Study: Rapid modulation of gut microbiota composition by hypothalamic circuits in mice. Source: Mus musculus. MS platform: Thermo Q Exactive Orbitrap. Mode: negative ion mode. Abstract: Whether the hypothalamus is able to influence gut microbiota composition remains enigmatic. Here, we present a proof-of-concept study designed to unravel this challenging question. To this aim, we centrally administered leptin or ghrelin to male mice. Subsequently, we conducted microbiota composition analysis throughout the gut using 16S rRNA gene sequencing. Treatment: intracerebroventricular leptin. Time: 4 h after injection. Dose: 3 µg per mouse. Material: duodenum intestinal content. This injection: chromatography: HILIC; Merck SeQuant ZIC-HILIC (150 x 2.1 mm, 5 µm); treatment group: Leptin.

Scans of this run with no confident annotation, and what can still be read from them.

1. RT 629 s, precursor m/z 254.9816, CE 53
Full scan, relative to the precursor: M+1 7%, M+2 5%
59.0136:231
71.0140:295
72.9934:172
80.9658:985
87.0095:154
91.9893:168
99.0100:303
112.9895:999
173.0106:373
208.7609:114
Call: Tentative composition C6H7O9S-.

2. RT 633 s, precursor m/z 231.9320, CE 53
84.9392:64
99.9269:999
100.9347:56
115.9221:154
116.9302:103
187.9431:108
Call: Likely inorganic or metal-containing ion.

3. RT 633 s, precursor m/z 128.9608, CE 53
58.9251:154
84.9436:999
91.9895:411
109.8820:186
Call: Likely inorganic or metal-containing ion. The spectrum may be mixed.

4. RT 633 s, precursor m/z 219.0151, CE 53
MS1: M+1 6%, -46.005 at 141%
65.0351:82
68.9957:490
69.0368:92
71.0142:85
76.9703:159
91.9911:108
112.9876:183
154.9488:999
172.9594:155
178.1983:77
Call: Tentative composition C7H7O8-. Another ion of the same compound would help confirm this. Some main peaks are unassigned, so the spectrum may be mixed.

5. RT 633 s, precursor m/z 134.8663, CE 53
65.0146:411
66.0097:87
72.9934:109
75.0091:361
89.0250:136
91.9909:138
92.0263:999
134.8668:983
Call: No confident formula. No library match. The spectrum may be mixed.

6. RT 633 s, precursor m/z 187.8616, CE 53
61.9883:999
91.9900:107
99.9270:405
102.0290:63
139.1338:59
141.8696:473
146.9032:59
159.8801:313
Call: Likely inorganic or metal-containing ion. This scan alone may not settle the call. The spectrum may be mixed.

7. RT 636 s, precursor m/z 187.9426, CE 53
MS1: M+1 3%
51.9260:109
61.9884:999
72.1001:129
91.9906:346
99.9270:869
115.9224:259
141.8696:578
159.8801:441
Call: Likely inorganic or metal-containing ion.

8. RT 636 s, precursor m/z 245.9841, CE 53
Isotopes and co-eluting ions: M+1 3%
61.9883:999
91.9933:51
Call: Candidate ion formulas, none certain: C4H9NO7PS- (47% of fragment height). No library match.
